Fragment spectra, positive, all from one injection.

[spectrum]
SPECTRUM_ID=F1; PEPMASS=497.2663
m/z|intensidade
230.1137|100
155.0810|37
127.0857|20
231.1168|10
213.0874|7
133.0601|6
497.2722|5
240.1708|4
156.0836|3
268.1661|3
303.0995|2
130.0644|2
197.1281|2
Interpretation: Tentatively CCC(C)C(NC(=O)C1CCCN1C(=O)CN)C(=O)N1CCCC1C(=O)NC(CC(N)=O)C(=O)O or a related isomer (C22H36N6O7, [M+H]+). Class: Polypeptides. (p = 0.52). RT = 2.6 min.
Possible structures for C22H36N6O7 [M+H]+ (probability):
- CCC(C)C(NC(=O)C1CCCN1C(=O)CN)C(=O)N1CCCC1C(=O)NC(CC(N)=O)C(=O)O (30%)
- CC(C)CC(NC(=O)C1CCCN1C(=O)CN)C(=O)N1CCCC1C(=O)NC(CC(N)=O)C(=O)O (in silico) (10%)
- none of these (60%)
Peak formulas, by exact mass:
- 127.0857 = C6H11N2O+
- 133.0601 = C4H9N2O3+
- 155.0810 = C7H11N2O2+
- 497.2722 = precursor

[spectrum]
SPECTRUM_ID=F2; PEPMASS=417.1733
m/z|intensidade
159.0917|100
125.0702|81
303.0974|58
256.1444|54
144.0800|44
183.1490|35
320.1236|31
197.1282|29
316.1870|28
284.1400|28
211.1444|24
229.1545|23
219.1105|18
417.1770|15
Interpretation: [M+H]+ of C20H24N4O6; probably O=C(O)CC(NC(=O)C(Cc1c[nH]c2ccccc12)NC(=O)C1CCCN1)C(=O)O or a near isomer. (p = 0.72). RT = 2.6 min.
Possible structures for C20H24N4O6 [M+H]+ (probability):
- O=C(O)CC(NC(=O)C(Cc1c[nH]c2ccccc12)NC(=O)C1CCCN1)C(=O)O (72%)
- none of these (28%)
Peak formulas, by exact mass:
- 125.0702 = C6H9N2O+
- 144.0800 = C10H10N+
- 159.0917 = C10H11N2+
- 219.1105 = C12H15N2O2+
- 256.1444 = C15H18N3O+
- 284.1400 = C16H18N3O2+
- 303.0974 = C15H15N2O5+
- 320.1236 = C15H18N3O5+
- 417.1770 = precursor

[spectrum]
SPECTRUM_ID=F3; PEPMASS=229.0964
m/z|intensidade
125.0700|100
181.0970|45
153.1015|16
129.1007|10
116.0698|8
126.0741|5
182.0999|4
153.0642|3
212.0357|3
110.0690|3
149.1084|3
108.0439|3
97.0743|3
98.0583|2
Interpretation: Tentatively cyclo(methionylpropyl), CSCCC1NC(=O)C2CCCN2C1=O or a related isomer (C10H16N2O2S, [M+H]+). (p = 0.54). RT = 2.7 min.
Possible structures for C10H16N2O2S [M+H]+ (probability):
- cyclo(methionylpropyl), CSCCC1NC(=O)C2CCCN2C1=O (54%)
- none of these (46%)
Peak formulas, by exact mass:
- 116.0698 = C5H10NO2+
- 125.0700 = C6H9N2O+
- 153.1015 = C8H13N2O+
- 181.0970 = C9H13N2O2+

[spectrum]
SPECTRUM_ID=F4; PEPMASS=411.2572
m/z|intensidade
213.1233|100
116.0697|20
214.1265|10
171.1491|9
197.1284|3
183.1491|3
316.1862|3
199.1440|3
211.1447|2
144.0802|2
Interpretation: [M+H]+ of C20H34N4O5; probably CC(C)C(N)C(=O)NC(C(=O)N1CCCC1C(=O)N1CCCC1C(=O)O)C(C)C or a near isomer. Class: Polypeptides. (p = 0.78). RT = 2.7 min.
Possible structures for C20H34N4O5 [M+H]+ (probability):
- CC(C)C(N)C(=O)NC(C(=O)N1CCCC1C(=O)N1CCCC1C(=O)O)C(C)C (78%)
- none of these (22%)
Peak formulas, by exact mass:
- 116.0697 = C5H10NO2+
- 171.1491 = C9H19N2O+
- 213.1233 = C10H17N2O3+

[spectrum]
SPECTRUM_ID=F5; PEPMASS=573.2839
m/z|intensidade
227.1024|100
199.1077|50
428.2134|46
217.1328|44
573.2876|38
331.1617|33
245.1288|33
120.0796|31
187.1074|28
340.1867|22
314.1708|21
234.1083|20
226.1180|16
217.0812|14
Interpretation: Likely formula C24H40N6O10 ([M+H]+, ion C24H41N6O10+). (p = 0.89). RT = 2.7 min.
Peak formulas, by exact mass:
- 187.1074 = C8H15N2O3+
- 199.1077 = C9H15N2O3+
- 217.1328 = C13H17N2O+
- 226.1180 = C10H16N3O3+
- 234.1083 = C8H16N3O5+
- 573.2876 = precursor

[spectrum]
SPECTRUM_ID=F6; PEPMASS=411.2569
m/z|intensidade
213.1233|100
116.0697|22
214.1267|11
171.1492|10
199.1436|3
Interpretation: [M+H]+ of C20H34N4O5; probably CC(C)C(N)C(=O)NC(C(=O)N1CCCC1C(=O)N1CCCC1C(=O)O)C(C)C or a near isomer. Class: Polypeptides. (p = 0.78). RT = 2.8 min.
Possible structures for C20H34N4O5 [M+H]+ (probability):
- CC(C)C(N)C(=O)NC(C(=O)N1CCCC1C(=O)N1CCCC1C(=O)O)C(C)C (78%)
- none of these (22%)
Peak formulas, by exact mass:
- 116.0697 = C5H10NO2+
- 171.1492 = C9H19N2O+
- 213.1233 = C10H17N2O3+

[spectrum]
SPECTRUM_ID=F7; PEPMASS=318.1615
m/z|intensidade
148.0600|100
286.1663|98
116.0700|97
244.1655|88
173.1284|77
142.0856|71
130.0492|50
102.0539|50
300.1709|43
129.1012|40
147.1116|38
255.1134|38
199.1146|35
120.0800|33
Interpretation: Low-mass fragments fit 116.0700 C5H10NO2+, 102.0539 C4H8NO2+. RT = 2.8 min

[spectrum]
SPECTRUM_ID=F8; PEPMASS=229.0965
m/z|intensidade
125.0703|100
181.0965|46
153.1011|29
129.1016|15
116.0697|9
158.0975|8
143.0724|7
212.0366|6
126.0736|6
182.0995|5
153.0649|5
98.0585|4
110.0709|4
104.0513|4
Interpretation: Likely formula C10H16N2O2S ([M+H]+, ion C10H17N2O2S+). This scan alone may not settle the call. (p = 0.74). RT = 2.8 min.
Possible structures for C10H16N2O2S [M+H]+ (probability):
- cyclo(methionylpropyl), CSCCC1NC(=O)C2CCCN2C1=O (38%)
- none of these (62%)
Peak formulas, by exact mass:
- 116.0697 = C5H10NO2+
- 125.0703 = C6H9N2O+
- 153.0649 = C7H9N2O2+
- 153.1011 = C8H13N2O+
- 158.0975 = C8H16NS+
- 181.0965 = C9H13N2O2+

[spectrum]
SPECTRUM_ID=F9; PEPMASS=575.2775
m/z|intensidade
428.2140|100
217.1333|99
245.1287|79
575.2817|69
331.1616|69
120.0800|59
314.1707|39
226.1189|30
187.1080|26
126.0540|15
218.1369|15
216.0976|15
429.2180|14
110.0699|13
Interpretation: [M+H]+ of C27H38N6O8; probably NC(=O)CCC(NC(=O)C1CCCN1C(=O)C1CCCN1C(=O)C(N)Cc1ccccc1)C(=O)NC(CO)C(=O)O or a near isomer. Class: Polypeptides. (p = 0.75). RT = 2.9 min.
Possible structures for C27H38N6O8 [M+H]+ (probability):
- NC(=O)CCC(NC(=O)C1CCCN1C(=O)C1CCCN1C(=O)C(N)Cc1ccccc1)C(=O)NC(CO)C(=O)O (75%)
- none of these (25%)
Peak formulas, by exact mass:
- 110.0699 = C5H8N3+
- 126.0540 = C6H8NO2+
- 187.1080 = C8H15N2O3+
- 216.0976 = C8H14N3O4+
- 217.1333 = C13H17N2O+
- 575.2817 = precursor

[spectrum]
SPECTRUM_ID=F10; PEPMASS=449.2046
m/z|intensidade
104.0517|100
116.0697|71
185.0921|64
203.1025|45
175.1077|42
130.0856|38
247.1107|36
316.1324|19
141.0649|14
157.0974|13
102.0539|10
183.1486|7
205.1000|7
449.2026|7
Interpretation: Tentatively CSCCC(NC(=O)C(NC(=O)C(N)C(C)O)C(C)O)C(=O)N1CCCC1C(=O)O or a related isomer (C18H32N4O7S, [M+H]+). Class: Carboxylic acids and derivatives. (p = 0.58). RT = 2.9 min.
Possible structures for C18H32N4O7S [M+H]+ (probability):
- CSCCC(NC(=O)C(NC(=O)C(N)C(C)O)C(C)O)C(=O)N1CCCC1C(=O)O (58%)
- none of these (42%)
Peak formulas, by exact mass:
- 102.0539 = C4H8NO2+
- 104.0517 = C4H10NS+
- 116.0697 = C5H10NO2+
- 130.0856 = C6H12NO2+
- 141.0649 = C6H9N2O2+
- 157.0974 = C7H13N2O2+
- 175.1077 = C7H15N2O3+
- 185.0921 = C8H13N2O3+
- 203.1025 = C8H15N2O4+
- 316.1324 = C13H22N3O4S+
- 449.2026 = precursor

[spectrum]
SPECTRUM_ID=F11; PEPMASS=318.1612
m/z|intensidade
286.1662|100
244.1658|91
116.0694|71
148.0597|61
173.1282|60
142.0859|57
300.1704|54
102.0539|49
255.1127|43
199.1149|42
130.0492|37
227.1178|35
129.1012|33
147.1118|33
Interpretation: Best ion formula, uncertain: C13H24N3O6+. The call may need more than this one scan. (p = 0.53). RT = 2.9 min.
Peak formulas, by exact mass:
- 102.0539 = C4H8NO2+
- 116.0694 = C5H10NO2+
- 130.0492 = C5H8NO3+
- 142.0859 = C7H12NO2+
- 147.1118 = C6H15N2O2+
- 148.0597 = C5H10NO4+
- 173.1282 = C8H17N2O2+
- 244.1658 = C11H22N3O3+

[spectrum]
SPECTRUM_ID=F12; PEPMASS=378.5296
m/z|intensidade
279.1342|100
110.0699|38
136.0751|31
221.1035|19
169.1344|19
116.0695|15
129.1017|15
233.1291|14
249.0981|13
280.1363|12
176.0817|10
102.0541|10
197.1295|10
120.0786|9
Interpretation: Low-mass fragments fit 169.1344 C9H17N2O+, 116.0695 C5H10NO2+, 102.0541 C4H8NO2+. RT = 2.9 min

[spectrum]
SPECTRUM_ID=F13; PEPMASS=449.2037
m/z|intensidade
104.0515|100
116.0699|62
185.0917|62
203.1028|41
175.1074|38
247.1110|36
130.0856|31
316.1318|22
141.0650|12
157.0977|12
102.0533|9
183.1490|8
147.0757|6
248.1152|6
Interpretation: Tentatively CSCCC(NC(=O)C(NC(=O)C(N)C(C)O)C(C)O)C(=O)N1CCCC1C(=O)O or a related isomer (C18H32N4O7S, [M+H]+). Class: Carboxylic acids and derivatives. (p = 0.58). RT = 3.0 min.
Possible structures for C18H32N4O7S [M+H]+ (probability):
- CSCCC(NC(=O)C(NC(=O)C(N)C(C)O)C(C)O)C(=O)N1CCCC1C(=O)O (58%)
- none of these (42%)
Peak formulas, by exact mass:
- 102.0533 = C4H8NO2+
- 104.0515 = C4H10NS+
- 116.0699 = C5H10NO2+
- 130.0856 = C6H12NO2+
- 141.0650 = C6H9N2O2+
- 147.0757 = C5H11N2O3+
- 157.0977 = C7H13N2O2+
- 175.1074 = C7H15N2O3+
- 185.0917 = C8H13N2O3+
- 203.1028 = C8H15N2O4+
- 316.1318 = C13H22N3O4S+

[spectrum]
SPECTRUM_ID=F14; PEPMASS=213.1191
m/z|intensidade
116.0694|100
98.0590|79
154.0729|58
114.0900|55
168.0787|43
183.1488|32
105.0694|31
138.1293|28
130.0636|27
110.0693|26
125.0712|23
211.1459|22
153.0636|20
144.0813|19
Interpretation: Low-mass fragments fit 116.0694 C5H10NO2+. RT = 3.0 min

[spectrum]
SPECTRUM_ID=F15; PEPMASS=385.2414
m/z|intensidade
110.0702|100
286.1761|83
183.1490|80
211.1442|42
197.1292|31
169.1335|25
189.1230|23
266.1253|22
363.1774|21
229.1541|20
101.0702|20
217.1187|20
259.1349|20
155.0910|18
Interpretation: Likely formula C18H32N4O5 ([M+H]+, ion C18H33N4O5+). Class: Polypeptides. (p = 0.89). RT = 3.0 min.
Peak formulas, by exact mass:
- 101.0702 = C4H9N2O+
- 110.0702 = C5H8N3+
- 155.0910 = C6H11N4O+
- 169.1335 = C9H17N2O+
- 189.1230 = C8H17N2O3+
- 211.1442 = C11H19N2O2+
- 217.1187 = C9H17N2O4+
- 286.1761 = C13H24N3O4+

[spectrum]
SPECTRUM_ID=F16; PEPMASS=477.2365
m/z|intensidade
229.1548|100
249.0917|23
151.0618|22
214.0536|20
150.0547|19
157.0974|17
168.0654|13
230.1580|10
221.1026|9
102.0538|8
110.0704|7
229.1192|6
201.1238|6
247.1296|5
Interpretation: Likely formula C20H36N4O7S ([M+H]+, ion C20H37N4O7S+). Class: Polypeptides. (p = 0.89). RT = 3.1 min.
Possible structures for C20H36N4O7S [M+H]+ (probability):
- CCC(C)C(NC(=O)C1CCCN1C(=O)C(CCS(C)=O)NC(=O)C(N)C(C)O)C(=O)O (in silico) (8%)
- CC(C)CC(NC(=O)C1CCCN1C(=O)C(CCS(C)=O)NC(=O)C(N)C(C)O)C(=O)O (in silico) (3%)
- none of these (89%)
Peak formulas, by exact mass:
- 102.0538 = C4H8NO2+
- 110.0704 = C5H8N3+
- 150.0547 = C8H8NO2+
- 157.0974 = C7H13N2O2+
- 168.0654 = C8H10NO3+
- 201.1238 = C9H17N2O3+
- 214.0536 = C9H12NO3S+

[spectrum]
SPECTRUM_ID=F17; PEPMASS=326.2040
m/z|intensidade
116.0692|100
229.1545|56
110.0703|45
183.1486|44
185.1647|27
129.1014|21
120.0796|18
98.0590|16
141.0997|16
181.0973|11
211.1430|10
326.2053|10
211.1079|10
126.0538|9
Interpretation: Likely formula C16H27N3O4 ([M+H]+, ion C16H28N3O4+). (p = 0.78). RT = 3.1 min.
Peak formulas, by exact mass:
- 98.0590 = C5H8NO+
- 110.0703 = C5H8N3+
- 116.0692 = C5H10NO2+
- 126.0538 = C6H8NO2+
- 141.0997 = C7H13N2O+
- 181.0973 = C9H13N2O2+
- 185.1647 = C10H21N2O+
- 211.1079 = C10H15N2O3+
- 211.1430 = C11H19N2O2+
- 326.2053 = precursor

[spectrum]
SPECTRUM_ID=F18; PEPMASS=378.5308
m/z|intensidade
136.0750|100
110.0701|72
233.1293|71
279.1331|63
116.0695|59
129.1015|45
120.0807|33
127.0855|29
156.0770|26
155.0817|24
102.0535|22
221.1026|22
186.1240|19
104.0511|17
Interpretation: Low-mass fragments fit 116.0695 C5H10NO2+, 102.0535 C4H8NO2+. RT = 3.1 min

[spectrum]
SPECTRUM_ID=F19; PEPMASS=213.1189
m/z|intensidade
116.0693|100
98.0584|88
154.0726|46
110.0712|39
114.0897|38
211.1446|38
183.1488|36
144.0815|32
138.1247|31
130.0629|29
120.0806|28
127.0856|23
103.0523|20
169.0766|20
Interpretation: Low-mass fragments fit 116.0693 C5H10NO2+. RT = 3.1 min

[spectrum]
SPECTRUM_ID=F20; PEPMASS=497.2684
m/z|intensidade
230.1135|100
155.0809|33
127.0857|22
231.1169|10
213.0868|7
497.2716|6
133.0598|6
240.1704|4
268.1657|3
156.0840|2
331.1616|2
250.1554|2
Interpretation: Tentatively CCC(C)C(NC(=O)C1CCCN1C(=O)CN)C(=O)N1CCCC1C(=O)NC(CC(N)=O)C(=O)O or a related isomer (C22H36N6O7, [M+H]+). Class: Polypeptides. (p = 0.52). RT = 3.2 min.
Possible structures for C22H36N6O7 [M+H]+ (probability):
- CCC(C)C(NC(=O)C1CCCN1C(=O)CN)C(=O)N1CCCC1C(=O)NC(CC(N)=O)C(=O)O (30%)
- CC(C)CC(NC(=O)C1CCCN1C(=O)CN)C(=O)N1CCCC1C(=O)NC(CC(N)=O)C(=O)O (in silico) (10%)
- none of these (60%)
Peak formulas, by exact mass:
- 127.0857 = C6H11N2O+
- 133.0598 = C4H9N2O3+
- 155.0809 = C7H11N2O2+
- 497.2716 = precursor

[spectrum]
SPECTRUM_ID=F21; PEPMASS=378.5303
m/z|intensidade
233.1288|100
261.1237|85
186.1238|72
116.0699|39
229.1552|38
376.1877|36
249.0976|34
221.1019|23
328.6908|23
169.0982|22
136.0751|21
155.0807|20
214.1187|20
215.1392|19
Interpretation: Low-mass fragments fit 116.0699 C5H10NO2+. RT = 3.2 min

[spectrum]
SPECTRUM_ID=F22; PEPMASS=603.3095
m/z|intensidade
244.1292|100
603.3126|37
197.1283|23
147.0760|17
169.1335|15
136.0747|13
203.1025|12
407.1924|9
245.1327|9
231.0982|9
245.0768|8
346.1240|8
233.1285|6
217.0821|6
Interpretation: [M+H]+ of C29H42N6O8; probably CC(C)C(N)C(=O)N1CCCC1C(=O)NC(Cc1ccc(O)cc1)C(=O)N1CCCC1C(=O)NC(CCC(N)=O)C(=O)O or a near isomer. Class: Polypeptides. (p = 0.77). RT = 3.3 min.
Possible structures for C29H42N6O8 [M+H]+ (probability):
- CC(C)C(N)C(=O)N1CCCC1C(=O)NC(Cc1ccc(O)cc1)C(=O)N1CCCC1C(=O)NC(CCC(N)=O)C(=O)O (77%)
- none of these (23%)
Peak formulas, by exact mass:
- 136.0747 = C8H10NO+
- 147.0760 = C5H11N2O3+
- 169.1335 = C9H17N2O+
- 603.3126 = precursor

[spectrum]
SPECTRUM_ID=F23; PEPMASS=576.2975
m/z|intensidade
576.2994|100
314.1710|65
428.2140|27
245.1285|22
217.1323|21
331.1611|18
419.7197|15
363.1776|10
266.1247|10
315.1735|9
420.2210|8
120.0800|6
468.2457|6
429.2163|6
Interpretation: Best ion formula, uncertain: C28H42N5O8+. This scan alone may not settle the call. (p = 0.65). RT = 3.3 min.
Peak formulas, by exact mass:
- 217.1323 = C13H17N2O+
- 576.2994 = precursor

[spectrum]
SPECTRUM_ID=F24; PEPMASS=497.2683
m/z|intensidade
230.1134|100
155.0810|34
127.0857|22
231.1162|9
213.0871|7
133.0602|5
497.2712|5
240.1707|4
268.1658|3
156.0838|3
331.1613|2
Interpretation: Tentatively CCC(C)C(NC(=O)C1CCCN1C(=O)CN)C(=O)N1CCCC1C(=O)NC(CC(N)=O)C(=O)O or a related isomer (C22H36N6O7, [M+H]+). Class: Polypeptides. (p = 0.52). RT = 3.3 min.
Possible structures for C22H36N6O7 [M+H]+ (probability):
- CCC(C)C(NC(=O)C1CCCN1C(=O)CN)C(=O)N1CCCC1C(=O)NC(CC(N)=O)C(=O)O (30%)
- CC(C)CC(NC(=O)C1CCCN1C(=O)CN)C(=O)N1CCCC1C(=O)NC(CC(N)=O)C(=O)O (in silico) (10%)
- none of these (60%)
Peak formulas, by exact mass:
- 127.0857 = C6H11N2O+
- 133.0602 = C4H9N2O3+
- 155.0810 = C7H11N2O2+
- 230.1134 = C9H16N3O4+
- 497.2712 = precursor

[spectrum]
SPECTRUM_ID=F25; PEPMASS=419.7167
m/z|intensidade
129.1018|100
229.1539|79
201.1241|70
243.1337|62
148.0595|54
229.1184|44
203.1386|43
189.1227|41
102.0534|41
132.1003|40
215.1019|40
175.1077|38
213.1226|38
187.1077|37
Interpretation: Low-mass fragments fit 102.0534 C4H8NO2+. RT = 3.4 min

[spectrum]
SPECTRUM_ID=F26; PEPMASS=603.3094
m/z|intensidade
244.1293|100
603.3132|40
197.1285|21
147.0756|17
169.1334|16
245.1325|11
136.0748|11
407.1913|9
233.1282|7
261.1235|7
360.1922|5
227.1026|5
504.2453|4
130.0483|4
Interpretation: [M+H]+ of C29H42N6O8; probably CC(C)C(N)C(=O)N1CCCC1C(=O)NC(Cc1ccc(O)cc1)C(=O)N1CCCC1C(=O)NC(CCC(N)=O)C(=O)O or a near isomer. Class: Polypeptides. (p = 0.77). RT = 3.4 min.
Possible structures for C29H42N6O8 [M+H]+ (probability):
- CC(C)C(N)C(=O)N1CCCC1C(=O)NC(Cc1ccc(O)cc1)C(=O)N1CCCC1C(=O)NC(CCC(N)=O)C(=O)O (77%)
- none of these (23%)
Peak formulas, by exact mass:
- 136.0748 = C8H10NO+
- 147.0756 = C5H11N2O3+
- 169.1334 = C9H17N2O+
- 233.1282 = C13H17N2O2+
- 504.2453 = C24H34N5O7+
- 603.3132 = precursor

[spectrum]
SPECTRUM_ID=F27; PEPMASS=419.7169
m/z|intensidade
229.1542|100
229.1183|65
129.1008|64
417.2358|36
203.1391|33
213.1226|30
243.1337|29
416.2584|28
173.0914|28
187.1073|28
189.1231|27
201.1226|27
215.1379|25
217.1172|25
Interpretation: Unknown. RT = 3.4 min

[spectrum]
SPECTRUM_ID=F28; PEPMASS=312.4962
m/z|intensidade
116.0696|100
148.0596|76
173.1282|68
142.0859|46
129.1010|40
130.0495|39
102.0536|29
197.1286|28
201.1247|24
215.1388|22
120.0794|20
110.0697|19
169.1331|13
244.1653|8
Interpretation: Low-mass fragments fit 102.0536 C4H8NO2+. RT = 3.4 min

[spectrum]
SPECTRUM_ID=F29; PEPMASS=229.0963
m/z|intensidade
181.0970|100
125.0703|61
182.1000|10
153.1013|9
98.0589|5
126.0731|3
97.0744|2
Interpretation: Tentatively cyclo(methionylpropyl), CSCCC1NC(=O)C2CCCN2C1=O or a related isomer (C10H16N2O2S, [M+H]+). (p = 0.59). RT = 3.5 min.
Possible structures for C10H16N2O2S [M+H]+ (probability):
- cyclo(methionylpropyl), CSCCC1NC(=O)C2CCCN2C1=O (59%)
- none of these (41%)
Peak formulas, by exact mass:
- 98.0589 = C5H8NO+
- 125.0703 = C6H9N2O+
- 153.1013 = C8H13N2O+
- 181.0970 = C9H13N2O2+

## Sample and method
Sample origin: Photorhabdus or Xenorhabdus
Acquired on: impact
Preparation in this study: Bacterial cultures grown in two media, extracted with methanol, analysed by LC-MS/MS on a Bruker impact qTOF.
Extract: methanol
Material: bacterial culture extract
Method: Bruker impact qTOF LC-MS/MS
Study: PhotoXeno Thai screen
